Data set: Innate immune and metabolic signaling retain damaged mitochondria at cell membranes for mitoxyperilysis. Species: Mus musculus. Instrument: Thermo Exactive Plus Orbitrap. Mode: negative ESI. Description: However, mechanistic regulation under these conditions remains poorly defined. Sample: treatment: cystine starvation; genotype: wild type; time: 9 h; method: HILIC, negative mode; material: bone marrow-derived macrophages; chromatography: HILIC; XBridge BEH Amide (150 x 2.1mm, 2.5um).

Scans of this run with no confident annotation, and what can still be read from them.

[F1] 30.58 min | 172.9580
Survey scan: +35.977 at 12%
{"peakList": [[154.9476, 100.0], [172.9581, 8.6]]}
Likely inorganic or metal-containing ion. Confidence 0.80.

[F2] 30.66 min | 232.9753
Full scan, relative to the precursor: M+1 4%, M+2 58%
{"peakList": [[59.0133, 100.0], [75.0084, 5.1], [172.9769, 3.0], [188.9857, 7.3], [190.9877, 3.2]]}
Small ions: 75.0084 C2H3O3-, 59.0133 C2H3O2-. Formula candidates: C7H5O7S-, score 0.25. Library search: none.

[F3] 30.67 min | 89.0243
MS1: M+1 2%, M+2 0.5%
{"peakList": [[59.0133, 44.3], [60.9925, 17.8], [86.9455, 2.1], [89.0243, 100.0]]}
Losses from the precursor: C2H4 to 60.9925, CH2O to 59.0133. Best ion formula, uncertain: C3H5O3-. Confidence 0.76.
